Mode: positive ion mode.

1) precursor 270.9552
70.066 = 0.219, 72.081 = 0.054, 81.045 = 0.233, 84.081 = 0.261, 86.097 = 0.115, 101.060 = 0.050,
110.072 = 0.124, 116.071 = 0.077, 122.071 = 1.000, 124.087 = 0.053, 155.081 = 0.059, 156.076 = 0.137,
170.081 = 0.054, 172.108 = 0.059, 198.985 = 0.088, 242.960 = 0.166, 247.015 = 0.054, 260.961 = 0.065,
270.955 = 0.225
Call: Neutral losses: CO to 242.960. Fragments with one fitting formula: 70.066 C4H8N+. Often a marker: 70.066 (proline immonium); isomers are possible. No formula scored well. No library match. RT 16 s.

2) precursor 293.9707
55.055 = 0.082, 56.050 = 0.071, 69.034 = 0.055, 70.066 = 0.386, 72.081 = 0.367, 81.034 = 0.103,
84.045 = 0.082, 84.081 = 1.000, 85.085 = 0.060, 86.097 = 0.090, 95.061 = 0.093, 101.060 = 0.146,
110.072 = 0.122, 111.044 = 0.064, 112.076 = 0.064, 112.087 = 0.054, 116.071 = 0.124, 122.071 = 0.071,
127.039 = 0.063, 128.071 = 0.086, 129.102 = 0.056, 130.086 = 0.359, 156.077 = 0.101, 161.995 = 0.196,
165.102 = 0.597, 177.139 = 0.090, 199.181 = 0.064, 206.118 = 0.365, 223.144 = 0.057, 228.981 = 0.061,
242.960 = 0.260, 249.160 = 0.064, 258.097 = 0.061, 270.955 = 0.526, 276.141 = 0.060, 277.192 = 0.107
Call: Fragments with one fitting formula: 86.097 C5H12N+, 84.081 C5H10N+, 84.045 C4H6NO+, 81.034 C5H5O+, 72.081 C4H10N+, 70.066 C4H8N+, 69.034 C4H5O+, 56.050 C3H6N+, 55.055 C4H7+. Often a marker: 84.081 (lysine or pipecolate immonium), 70.066 (proline immonium); isomers are possible. No formula scored well. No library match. RT 16 s.

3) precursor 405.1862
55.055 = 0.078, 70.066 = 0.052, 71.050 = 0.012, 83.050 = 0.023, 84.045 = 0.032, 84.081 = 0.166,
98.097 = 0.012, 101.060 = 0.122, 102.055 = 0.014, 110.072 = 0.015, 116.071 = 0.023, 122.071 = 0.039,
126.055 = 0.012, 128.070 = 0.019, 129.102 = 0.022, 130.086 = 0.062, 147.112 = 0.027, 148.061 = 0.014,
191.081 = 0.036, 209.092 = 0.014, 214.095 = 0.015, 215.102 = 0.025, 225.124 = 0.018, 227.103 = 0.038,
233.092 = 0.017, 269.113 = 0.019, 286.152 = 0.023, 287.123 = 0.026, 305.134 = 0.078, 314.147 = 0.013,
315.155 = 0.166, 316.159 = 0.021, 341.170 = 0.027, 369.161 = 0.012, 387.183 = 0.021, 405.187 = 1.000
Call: Neutral losses: CH2O2 + H2O to 341.170, C6H12O6 to 225.124. Formula candidates: C17H29N2O9+ 0.60. Assuming C17H29N2O9+: main product ions: 341.170 C16H25N2O6+, 315.155 C14H23N2O6+, 305.134 C12H21N2O7+, 287.123 C12H19N2O6+, 269.113 C12H17N2O5+, 227.103 C10H15N2O4+, 225.124 C11H17N2O3+, 215.102 C9H15N2O4+, 209.092 C10H13N2O3+, 191.081 C10H11N2O2+, 148.061 C5H10NO4+, 147.112 C6H15N2O2+, 130.086 C6H12NO2+, 129.102 C6H13N2O+, 128.070 C6H10NO2+, 126.055 C6H8NO2+, 116.071 C5H10NO2+, 102.055 C4H8NO2+, 101.060 C5H9O2+, 98.097 C6H12N+, 84.081 C5H10N+, 84.045 C4H6NO+, 83.050 C5H7O+, 71.050 C4H7O+, 70.066 C4H8N+, 55.055 C4H7+. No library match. RT 20 s.

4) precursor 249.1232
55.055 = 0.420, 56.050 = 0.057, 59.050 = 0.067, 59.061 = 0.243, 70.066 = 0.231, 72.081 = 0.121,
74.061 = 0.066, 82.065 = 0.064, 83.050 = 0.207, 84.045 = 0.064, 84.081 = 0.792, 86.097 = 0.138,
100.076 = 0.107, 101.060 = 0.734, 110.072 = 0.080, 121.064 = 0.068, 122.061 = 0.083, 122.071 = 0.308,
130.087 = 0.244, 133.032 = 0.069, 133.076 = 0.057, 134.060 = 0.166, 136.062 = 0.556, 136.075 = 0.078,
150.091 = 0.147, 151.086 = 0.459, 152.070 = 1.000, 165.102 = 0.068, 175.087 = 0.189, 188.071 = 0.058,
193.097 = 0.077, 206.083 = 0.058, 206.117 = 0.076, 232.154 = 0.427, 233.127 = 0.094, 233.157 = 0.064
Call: Ion formula probably C13H17N2O3+. Another ion of the same compound would help confirm this. (p = 0.79). RT 28 s.
Fragment ions: 55.055 = C4H7+ (loss of C9H10N2O3); 56.050 = C3H6N+ (loss of C10H11NO3); 59.050 = C3H7O+ (loss of C10H10N2O2); 59.061 = C2H7N2+ (loss of C11H10O3); 70.066 = C4H8N+ (loss of C9H9NO3); 72.081 = C4H10N+ (loss of C9H7NO3); 74.061 = C3H8NO+ (loss of C10H9NO2); 82.065 = C5H8N+ (loss of C8H9NO3); 83.050 = C5H7O+ (loss of C8H10N2O2); 84.045 = C4H6NO+ (loss of C9H11NO2); 84.081 = C5H10N+ (loss of C8H7NO3); 86.097 = C5H12N+ (loss of C8H5NO3); 100.076 = C5H10NO+ (loss of C8H7NO2); 101.060 = C5H9O2+ (loss of C8H8N2O); 121.064 = C8H9O+ (loss of C5H8N2O2); 122.061 = C7H8NO+ (loss of C6H9NO2); 130.087 = C6H12NO2+ (loss of C7H5NO); 133.076 = C8H9N2+ (loss of C5H8O3); 134.060 = C8H8NO+ (loss of C5H9NO2); 136.075 = C8H10NO+ (loss of C5H7NO2); 150.091 = C9H12NO+ (loss of C4H5NO2); 151.086 = C8H11N2O+ (loss of C5H6O2); 152.070 = C8H10NO2+ (loss of C5H7NO); 165.102 = C9H13N2O+ (loss of C4H4O2); 175.087 = C10H11N2O+ (loss of C3H6O2); 188.071 = C11H10NO2+ (loss of C2H7NO); 193.097 = C10H13N2O2+ (loss of C3H4O); 206.117 = C12H16NO2+ (loss of HNCO)

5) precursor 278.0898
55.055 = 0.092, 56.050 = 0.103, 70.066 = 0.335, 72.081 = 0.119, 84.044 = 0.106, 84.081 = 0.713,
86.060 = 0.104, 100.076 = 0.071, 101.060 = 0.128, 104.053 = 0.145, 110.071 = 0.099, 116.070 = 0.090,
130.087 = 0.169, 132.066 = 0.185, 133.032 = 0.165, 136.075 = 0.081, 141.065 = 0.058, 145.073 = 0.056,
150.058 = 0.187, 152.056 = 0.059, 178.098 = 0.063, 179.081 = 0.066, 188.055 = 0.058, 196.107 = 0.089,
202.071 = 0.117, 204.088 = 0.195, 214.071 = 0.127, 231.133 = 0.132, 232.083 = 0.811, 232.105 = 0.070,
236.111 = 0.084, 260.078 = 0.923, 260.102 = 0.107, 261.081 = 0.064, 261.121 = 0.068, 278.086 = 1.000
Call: Fragments with one fitting formula: 141.065 C6H9N2O2+, 132.066 C5H10NO3+, 130.087 C6H12NO2+, 116.070 C5H10NO2+, 110.071 C5H8N3+, 86.060 C4H8NO+, 84.081 C5H10N+, 84.044 C4H6NO+, 72.081 C4H10N+, 70.066 C4H8N+, 56.050 C3H6N+, 55.055 C4H7+. Often a marker: 84.081 (lysine or pipecolate immonium), 70.066 (proline immonium); isomers are possible. No formula scored well. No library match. RT 28 s.

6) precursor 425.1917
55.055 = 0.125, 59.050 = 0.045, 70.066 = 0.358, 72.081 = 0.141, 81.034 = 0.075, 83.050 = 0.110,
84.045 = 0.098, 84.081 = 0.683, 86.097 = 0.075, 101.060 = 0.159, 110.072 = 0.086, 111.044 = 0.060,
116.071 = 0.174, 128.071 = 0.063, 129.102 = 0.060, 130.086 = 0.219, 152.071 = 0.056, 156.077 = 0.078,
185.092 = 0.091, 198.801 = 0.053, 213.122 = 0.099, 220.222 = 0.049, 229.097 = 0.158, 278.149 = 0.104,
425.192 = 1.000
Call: Fragments with one fitting formula: 152.071 C8H10NO2+, 116.071 C5H10NO2+, 101.060 C5H9O2+, 86.097 C5H12N+, 84.081 C5H10N+, 84.045 C4H6NO+, 83.050 C5H7O+, 81.034 C5H5O+, 72.081 C4H10N+, 70.066 C4H8N+, 59.050 C3H7O+, 55.055 C4H7+. Often a marker: 84.081 (lysine or pipecolate immonium), 70.066 (proline immonium); isomers are possible. No formula scored well. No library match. RT 30 s.

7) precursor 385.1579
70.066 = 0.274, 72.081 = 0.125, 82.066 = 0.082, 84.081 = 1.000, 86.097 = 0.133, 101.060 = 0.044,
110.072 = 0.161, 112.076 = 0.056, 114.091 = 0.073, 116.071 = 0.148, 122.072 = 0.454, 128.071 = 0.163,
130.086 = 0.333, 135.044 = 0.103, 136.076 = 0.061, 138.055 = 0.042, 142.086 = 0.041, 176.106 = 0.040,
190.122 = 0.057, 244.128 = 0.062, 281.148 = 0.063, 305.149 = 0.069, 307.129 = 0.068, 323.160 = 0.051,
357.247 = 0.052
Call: Fragments with one fitting formula: 130.086 C6H12NO2+, 116.071 C5H10NO2+, 114.091 C6H12NO+, 112.076 C6H10NO+, 86.097 C5H12N+, 84.081 C5H10N+, 82.066 C5H8N+, 72.081 C4H10N+, 70.066 C4H8N+. Often a marker: 84.081 (lysine or pipecolate immonium), 70.066 (proline immonium); isomers are possible. No formula scored well. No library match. RT 32 s.

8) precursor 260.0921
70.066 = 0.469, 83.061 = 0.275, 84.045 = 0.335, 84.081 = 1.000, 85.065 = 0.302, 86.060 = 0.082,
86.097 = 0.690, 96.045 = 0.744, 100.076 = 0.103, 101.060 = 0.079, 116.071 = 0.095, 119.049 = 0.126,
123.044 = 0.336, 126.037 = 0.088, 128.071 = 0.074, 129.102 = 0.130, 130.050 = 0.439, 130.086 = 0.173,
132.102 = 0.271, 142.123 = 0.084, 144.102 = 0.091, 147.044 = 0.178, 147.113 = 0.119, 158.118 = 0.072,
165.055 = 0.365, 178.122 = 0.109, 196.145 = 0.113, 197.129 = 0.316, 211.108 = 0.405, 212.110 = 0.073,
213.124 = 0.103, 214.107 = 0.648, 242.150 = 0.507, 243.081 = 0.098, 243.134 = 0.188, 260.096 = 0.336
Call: Ion formula probably C14H14NO4+. RT 32 s.

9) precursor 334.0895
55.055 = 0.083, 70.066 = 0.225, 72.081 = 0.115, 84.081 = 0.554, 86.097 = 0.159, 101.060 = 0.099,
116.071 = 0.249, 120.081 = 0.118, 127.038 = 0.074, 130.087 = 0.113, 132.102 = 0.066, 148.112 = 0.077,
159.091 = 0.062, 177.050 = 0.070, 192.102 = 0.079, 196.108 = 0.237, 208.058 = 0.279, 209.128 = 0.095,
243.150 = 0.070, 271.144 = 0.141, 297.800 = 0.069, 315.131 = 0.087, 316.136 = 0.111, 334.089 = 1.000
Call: Fragments with one fitting formula: 148.112 C10H14N+, 132.102 C6H14NO2+, 130.087 C6H12NO2+, 120.081 C8H10N+, 116.071 C5H10NO2+, 101.060 C5H9O2+, 86.097 C5H12N+, 84.081 C5H10N+, 72.081 C4H10N+, 70.066 C4H8N+, 55.055 C4H7+. Often a marker: 120.081 (phenylalanine immonium), 86.097 (leucine or isoleucine immonium), 84.081 (lysine or pipecolate immonium); isomers are possible. Formula candidates: C14H17NNaO7+ 0.18. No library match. RT 38 s.

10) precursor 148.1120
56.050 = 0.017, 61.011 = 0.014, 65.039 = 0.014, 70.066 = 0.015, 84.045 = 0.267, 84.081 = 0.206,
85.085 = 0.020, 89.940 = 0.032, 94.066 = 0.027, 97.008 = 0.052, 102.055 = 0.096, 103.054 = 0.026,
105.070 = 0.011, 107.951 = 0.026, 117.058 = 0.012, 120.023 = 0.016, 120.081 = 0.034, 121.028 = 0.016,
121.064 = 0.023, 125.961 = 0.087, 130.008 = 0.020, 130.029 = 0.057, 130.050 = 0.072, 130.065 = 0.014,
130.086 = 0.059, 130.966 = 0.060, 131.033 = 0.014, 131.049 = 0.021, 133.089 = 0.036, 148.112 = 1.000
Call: The ion is C10H14N+. May be an in-source fragment. RT 38 s.

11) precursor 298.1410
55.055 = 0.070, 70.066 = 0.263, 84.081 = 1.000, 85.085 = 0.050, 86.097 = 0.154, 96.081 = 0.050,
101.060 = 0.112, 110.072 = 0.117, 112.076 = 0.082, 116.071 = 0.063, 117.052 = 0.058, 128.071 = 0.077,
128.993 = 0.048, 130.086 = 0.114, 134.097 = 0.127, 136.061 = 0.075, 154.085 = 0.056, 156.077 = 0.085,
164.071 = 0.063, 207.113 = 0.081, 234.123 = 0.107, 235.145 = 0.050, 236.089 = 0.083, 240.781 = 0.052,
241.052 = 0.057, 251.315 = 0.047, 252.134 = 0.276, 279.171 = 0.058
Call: Fragments with one fitting formula: 156.077 C6H10N3O2+, 134.097 C9H12N+, 130.086 C6H12NO2+, 128.071 C6H10NO2+, 116.071 C5H10NO2+, 112.076 C6H10NO+, 101.060 C5H9O2+, 96.081 C6H10N+, 86.097 C5H12N+, 84.081 C5H10N+, 70.066 C4H8N+, 55.055 C4H7+. Often a marker: 86.097 (leucine or isoleucine immonium), 84.081 (lysine or pipecolate immonium), 70.066 (proline immonium); isomers are possible. No formula scored well. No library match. RT 42 s.

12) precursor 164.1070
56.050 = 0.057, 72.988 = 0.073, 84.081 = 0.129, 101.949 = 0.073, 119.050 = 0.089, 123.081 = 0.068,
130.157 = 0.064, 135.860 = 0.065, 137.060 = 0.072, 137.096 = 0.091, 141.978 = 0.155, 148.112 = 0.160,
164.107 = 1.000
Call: Ion formula probably C10H14NO+. RT 45 s.

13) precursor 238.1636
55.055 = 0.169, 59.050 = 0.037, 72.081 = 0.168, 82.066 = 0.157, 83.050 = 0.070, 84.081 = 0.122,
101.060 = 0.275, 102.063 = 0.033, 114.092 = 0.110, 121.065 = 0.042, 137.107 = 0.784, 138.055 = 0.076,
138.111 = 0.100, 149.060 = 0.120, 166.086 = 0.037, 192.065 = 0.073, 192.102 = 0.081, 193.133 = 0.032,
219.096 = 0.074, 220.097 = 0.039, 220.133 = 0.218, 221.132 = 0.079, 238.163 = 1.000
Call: Fragments with one fitting formula: 84.081 C5H10N+, 82.066 C5H8N+, 72.081 C4H10N+, 55.055 C4H7+. Often a marker: 84.081 (lysine or pipecolate immonium); isomers are possible. No formula scored well. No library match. RT 50 s.

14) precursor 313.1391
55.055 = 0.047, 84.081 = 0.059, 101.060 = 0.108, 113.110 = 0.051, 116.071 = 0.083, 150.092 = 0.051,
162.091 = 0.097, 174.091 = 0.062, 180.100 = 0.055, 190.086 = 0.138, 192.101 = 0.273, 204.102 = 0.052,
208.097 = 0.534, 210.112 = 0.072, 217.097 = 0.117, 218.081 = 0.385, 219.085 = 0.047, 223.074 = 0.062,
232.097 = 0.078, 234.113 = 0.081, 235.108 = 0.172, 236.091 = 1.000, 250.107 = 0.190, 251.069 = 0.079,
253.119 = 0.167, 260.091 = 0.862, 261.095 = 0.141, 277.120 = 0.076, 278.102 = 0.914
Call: Likely formula C14H20N2O6 ([M+H]+, ion C14H21N2O6+). (p = 0.84). RT 93 s.
Fragment ions: 55.055 = C4H7+; 84.081 = C5H10N+; 101.060 = C5H9O2+; 116.071 = C5H10NO2+ (loss of C9H11NO4); 150.092 = C9H12NO+ (loss of C5H9NO5); 162.091 = C10H12NO+ (loss of C4H9NO5); 174.091 = C11H12NO+ (loss of C3H9NO5); 190.086 = C11H12NO2+ (loss of C3H9NO4); 204.102 = C12H14NO2+ (loss of C2H7NO4); 208.097 = C11H14NO3+ (loss of C3H7NO3); 210.112 = C11H16NO3+ (loss of C3H5NO3); 217.097 = C12H13N2O2+ (loss of C2H8O4); 218.081 = C12H12NO3+ (loss of C2H9NO3); 232.097 = C13H14NO3+ (loss of CH7NO3); 234.113 = C13H16NO3+ (loss of CH5NO3); 235.108 = C12H15N2O3+ (loss of C2H6O3); 236.091 = C12H14NO4+ (loss of C2H7NO2); 250.107 = C13H16NO4+ (loss of CH5NO2); 253.119 = C12H17N2O4+ (loss of C2H4O2); 260.091 = C14H14NO4+ (loss of 2 H2O + NH3); 277.120 = C14H17N2O4+ (loss of 2 H2O); 278.102 = C14H16NO5+ (loss of H2O + NH3)

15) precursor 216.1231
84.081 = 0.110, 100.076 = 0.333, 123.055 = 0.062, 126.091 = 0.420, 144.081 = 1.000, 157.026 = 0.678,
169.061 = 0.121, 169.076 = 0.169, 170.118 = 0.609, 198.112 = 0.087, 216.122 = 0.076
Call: Likely formula C10H17NO4 ([M+H]+, ion C10H18NO4+). (p = 0.86). RT 95 s.
Fragment ions: 84.081 = C5H10N+ (loss of C5H8O4); 100.076 = C5H10NO+ (loss of C5H8O3); 126.091 = C7H12NO+ (loss of C3H6O3); 144.081 = C10H10N+ (loss of H8O4); 170.118 = C9H16NO2+ (loss of CH2O2); 198.112 = C10H16NO3+ (loss of H2O); 216.122 = precursor
Possible structures for C10H17NO4 [M+H]+ (probability): CC(C)C(C(=O)O)N1CCCC1C(=O)O: 0.40; 3-methyl-2-(4-oxopentanoylamino)butanoic acid, CC(=O)CCC(=O)NC(C(=O)O)C(C)C: 0.06; CCCC(=O)NC(CCC(C)=O)C(=O)O (in silico): 0.03; something else: 0.51

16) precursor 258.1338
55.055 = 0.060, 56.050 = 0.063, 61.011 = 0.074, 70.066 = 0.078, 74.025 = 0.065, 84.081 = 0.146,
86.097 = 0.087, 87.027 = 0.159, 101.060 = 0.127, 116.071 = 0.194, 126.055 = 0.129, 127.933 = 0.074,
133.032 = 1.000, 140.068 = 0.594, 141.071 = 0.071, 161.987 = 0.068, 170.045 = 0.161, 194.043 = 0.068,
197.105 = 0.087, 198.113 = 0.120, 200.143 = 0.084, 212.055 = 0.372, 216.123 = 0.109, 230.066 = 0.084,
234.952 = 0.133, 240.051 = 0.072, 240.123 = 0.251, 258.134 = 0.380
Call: Neutral losses: H2O to 240.123, C2H2O to 216.123, C2H4O2 to 198.113. Fragments with one fitting formula: 126.055 C6H8NO2+, 116.071 C5H10NO2+, 101.060 C5H9O2+, 86.097 C5H12N+, 84.081 C5H10N+, 70.066 C4H8N+, 56.050 C3H6N+, 55.055 C4H7+. No formula scored well. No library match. RT 104 s.

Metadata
Organism or sample type: Rattus norvegicus
Instrument: Q Exactive
This injection: strain: Sprague Dawley; latitude and longitude as deposited: 42.06 N, 87.67 W; extract: methanol-water methanol-water (1:1); method: C18 reverse phase, positive mode, Q Exactive; time: time point 1; material: feces; treatment: control diet
Project: ONR Primary - Stool and Plasma
MassIVE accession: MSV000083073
